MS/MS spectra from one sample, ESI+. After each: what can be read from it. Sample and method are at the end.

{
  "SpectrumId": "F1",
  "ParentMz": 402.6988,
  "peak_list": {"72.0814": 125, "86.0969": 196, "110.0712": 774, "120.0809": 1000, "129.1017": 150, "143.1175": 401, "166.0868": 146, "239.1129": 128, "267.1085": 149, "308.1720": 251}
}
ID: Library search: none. Formula: undetermined. Low-mass fragments fit 166.0868 C9H12NO2+, 110.0712 C5H8N3+, 86.0969 C5H12N+, 72.0814 C4H10N+. Often a marker: 110.0712 (histidine immonium), 86.0969 (leucine or isoleucine immonium); isomers are possible. RT = 169 s

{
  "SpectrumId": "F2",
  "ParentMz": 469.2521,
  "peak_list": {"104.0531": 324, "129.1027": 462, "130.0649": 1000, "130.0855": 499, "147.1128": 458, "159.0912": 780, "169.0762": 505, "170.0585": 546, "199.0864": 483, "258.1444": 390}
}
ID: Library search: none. Formula: undetermined. Low-mass fragments fit 159.0912 C10H11N2+, 147.1128 C6H15N2O2+, 130.0649 C9H8N+. Often a marker: 159.0912 (tryptophan immonium), 130.0649 (indole methylene); isomers are possible. RT = 168 s

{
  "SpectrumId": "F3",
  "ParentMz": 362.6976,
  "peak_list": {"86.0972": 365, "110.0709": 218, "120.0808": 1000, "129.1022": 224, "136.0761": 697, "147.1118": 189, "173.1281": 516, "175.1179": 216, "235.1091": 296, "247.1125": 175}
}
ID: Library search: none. Formula: undetermined. Low-mass fragments fit 110.0709 C5H8N3+. Often a marker: 110.0709 (histidine immonium); isomers are possible. RT = 168 s

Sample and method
Sample origin: Mus musculus
Instrument: impact
Preparation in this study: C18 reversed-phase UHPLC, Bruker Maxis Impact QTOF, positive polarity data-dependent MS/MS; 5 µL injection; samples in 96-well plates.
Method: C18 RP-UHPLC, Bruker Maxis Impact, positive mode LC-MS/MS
